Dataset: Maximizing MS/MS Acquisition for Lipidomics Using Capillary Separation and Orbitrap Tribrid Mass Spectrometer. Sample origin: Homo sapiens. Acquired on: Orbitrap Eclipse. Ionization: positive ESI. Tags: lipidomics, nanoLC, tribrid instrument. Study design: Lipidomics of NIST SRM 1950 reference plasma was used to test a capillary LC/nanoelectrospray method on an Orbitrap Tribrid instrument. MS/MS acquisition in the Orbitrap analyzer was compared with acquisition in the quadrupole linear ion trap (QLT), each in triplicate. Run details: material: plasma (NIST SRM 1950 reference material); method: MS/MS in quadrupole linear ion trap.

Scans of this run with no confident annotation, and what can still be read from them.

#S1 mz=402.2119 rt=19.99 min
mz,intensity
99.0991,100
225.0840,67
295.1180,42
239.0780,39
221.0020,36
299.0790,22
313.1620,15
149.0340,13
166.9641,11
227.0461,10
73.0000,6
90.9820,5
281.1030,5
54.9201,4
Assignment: Reads as siloxane background ion. This scan alone may not settle the call. (p = 0.93)

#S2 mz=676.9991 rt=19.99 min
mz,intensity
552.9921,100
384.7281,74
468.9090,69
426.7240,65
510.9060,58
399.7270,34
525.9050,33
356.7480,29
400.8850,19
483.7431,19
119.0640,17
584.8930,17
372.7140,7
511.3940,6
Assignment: Reads as inorganic or metal-containing ion. (p = 0.65)

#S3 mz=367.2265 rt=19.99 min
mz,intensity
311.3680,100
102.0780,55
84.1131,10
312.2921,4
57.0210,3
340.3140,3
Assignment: Ion formula C24H31O3+; adduct and structure open. This scan alone may not settle the call. Some main peaks are unassigned, so the spectrum may be mixed.

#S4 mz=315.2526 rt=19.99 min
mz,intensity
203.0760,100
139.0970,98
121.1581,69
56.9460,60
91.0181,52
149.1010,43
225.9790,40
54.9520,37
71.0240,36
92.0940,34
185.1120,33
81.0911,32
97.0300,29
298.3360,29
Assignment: Not annotated.

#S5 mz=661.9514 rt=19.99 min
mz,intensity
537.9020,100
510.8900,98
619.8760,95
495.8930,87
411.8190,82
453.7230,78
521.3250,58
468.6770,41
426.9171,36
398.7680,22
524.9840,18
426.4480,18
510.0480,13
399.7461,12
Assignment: Reads as inorganic or metal-containing ion. (p = 0.65)

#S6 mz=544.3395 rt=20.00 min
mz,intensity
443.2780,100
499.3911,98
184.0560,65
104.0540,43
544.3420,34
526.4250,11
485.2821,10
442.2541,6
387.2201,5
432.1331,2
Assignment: Best ion formula, uncertain: C28H51NO7P+.

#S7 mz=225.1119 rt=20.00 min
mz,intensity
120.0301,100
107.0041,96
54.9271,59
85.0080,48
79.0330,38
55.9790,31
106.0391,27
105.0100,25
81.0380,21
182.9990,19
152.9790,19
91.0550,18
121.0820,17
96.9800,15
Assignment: Ion formula C12H17O4+; adduct and structure open. This scan alone may not settle the call. Some main peaks are unassigned, so the spectrum may be mixed.

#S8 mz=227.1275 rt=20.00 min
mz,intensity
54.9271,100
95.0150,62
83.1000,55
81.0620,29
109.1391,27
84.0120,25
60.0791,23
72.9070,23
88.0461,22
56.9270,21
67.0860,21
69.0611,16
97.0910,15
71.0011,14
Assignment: Ion formula C12H19O4+; adduct and structure open. This scan alone may not settle the call. Some main peaks are unassigned, so the spectrum may be mixed.

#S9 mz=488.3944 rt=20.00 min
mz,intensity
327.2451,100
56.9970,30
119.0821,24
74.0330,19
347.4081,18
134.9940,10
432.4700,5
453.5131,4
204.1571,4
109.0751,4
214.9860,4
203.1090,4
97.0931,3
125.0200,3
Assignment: Best ion formula, uncertain: C27H54NO6+. Some main peaks are unassigned, so the spectrum may be mixed.

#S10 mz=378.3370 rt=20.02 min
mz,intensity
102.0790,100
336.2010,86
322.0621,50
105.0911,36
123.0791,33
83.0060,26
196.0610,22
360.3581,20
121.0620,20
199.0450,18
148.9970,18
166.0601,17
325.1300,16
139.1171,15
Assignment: Not annotated.

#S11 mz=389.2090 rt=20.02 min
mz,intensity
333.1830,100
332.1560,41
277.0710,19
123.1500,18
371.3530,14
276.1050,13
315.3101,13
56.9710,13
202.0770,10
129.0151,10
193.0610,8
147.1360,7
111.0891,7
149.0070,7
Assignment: Best ion formula, uncertain: C24H30NaO3+. Another ion of the same compound would help confirm this.

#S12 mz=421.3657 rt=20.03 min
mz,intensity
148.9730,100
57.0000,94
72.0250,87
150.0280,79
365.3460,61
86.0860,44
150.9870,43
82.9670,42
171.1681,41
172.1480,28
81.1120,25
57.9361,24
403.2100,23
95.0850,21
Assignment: Unassigned.

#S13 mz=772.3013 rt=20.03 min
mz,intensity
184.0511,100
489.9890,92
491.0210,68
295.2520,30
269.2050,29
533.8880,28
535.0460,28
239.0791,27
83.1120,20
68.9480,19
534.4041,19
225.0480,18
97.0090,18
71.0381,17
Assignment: Best ion formula, uncertain: C35H50NO18+. This scan alone may not settle the call.

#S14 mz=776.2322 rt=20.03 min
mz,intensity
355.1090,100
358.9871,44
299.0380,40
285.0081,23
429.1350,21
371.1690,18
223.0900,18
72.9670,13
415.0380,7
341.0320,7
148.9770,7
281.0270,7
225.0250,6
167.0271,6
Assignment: Reads as siloxane background ion. This scan alone may not settle the call. (p = 0.93)

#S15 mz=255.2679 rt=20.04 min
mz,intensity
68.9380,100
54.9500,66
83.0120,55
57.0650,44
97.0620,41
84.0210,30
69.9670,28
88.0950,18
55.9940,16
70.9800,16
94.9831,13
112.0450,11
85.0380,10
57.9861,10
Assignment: Ion formula C17H35O+; adduct and structure open. This scan alone may not settle the call. Some main peaks are unassigned, so the spectrum may be mixed.

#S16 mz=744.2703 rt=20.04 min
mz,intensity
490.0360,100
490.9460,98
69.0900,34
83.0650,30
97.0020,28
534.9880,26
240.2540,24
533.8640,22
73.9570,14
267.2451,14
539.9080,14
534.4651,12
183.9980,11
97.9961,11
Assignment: Best ion formula, uncertain: C33H46NO18+. This scan alone may not settle the call. Some main peaks are unassigned, so the spectrum may be mixed.

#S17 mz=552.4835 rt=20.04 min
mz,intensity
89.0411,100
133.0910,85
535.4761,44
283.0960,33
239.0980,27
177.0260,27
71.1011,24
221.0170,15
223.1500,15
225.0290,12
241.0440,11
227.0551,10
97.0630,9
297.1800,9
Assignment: Ion formula C30H66NO7+; adduct and structure open. This scan alone may not settle the call. Some main peaks are unassigned, so the spectrum may be mixed.

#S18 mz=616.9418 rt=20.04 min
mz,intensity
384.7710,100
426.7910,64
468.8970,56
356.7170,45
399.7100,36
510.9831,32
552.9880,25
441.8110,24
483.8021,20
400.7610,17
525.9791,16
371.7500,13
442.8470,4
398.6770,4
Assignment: Reads as inorganic or metal-containing ion. (p = 0.65)

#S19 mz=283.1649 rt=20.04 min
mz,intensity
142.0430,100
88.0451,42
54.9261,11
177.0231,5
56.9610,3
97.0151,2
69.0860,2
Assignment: Best ion formula, uncertain: C14H23N2O4+. This scan alone may not settle the call. Some main peaks are unassigned, so the spectrum may be mixed.

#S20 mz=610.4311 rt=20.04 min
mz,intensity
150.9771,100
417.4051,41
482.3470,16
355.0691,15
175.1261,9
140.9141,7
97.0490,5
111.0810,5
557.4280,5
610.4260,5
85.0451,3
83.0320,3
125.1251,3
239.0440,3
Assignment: Ion formula C34H60NO8+; adduct and structure open. This scan alone may not settle the call. Some main peaks are unassigned, so the spectrum may be mixed.

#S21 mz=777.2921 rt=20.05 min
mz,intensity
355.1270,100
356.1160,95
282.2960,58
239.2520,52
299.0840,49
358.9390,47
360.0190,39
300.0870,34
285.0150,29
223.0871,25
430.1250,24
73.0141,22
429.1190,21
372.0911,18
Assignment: Reads as siloxane background ion. This scan alone may not settle the call. (p = 0.93)

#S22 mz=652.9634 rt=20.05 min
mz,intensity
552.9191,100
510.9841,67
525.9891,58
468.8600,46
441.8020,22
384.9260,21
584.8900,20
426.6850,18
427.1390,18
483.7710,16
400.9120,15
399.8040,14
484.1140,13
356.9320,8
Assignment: Reads as inorganic or metal-containing ion. (p = 0.65)

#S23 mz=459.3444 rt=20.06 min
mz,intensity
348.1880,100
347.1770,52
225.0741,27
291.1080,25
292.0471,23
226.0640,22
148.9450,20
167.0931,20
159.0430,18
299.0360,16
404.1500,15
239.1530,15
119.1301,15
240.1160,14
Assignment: Reads as siloxane background ion. This scan alone may not settle the call. (p = 0.93)

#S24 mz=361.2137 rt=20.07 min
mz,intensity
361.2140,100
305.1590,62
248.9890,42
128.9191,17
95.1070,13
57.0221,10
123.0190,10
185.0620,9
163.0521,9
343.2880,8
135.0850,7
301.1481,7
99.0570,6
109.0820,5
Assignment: Best ion formula, uncertain: C23H30NaO2+. Another ion of the same compound would help confirm this. Some main peaks are unassigned, so the spectrum may be mixed.

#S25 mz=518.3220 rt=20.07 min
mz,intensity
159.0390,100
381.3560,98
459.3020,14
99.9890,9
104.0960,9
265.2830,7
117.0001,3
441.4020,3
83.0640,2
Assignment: Best ion formula, uncertain: C24H50NNaO7P+. Another ion of the same compound would help confirm this.

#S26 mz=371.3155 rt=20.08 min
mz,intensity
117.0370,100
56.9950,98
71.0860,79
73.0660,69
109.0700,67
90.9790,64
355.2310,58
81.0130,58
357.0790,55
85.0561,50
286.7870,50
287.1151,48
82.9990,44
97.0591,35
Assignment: Best ion formula, uncertain: C22H43O4+. Some main peaks are unassigned, so the spectrum may be mixed.

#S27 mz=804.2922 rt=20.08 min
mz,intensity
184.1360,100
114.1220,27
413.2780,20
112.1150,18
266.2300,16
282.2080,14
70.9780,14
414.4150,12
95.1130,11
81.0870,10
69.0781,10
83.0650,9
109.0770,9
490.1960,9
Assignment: Best ion formula, uncertain: C35H50NO20+. This scan alone may not settle the call. Some main peaks are unassigned, so the spectrum may be mixed.

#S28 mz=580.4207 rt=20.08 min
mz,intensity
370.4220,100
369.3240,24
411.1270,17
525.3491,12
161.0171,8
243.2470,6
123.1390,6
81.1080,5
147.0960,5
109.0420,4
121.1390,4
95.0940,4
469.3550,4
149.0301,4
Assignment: Best ion formula, uncertain: C33H58NO7+. This scan alone may not settle the call.

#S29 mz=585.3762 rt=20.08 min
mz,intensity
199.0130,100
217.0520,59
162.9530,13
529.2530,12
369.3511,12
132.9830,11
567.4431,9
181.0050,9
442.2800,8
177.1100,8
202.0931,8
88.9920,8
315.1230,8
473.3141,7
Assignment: Best ion formula, uncertain: C33H54NaO7+. Another ion of the same compound would help confirm this.
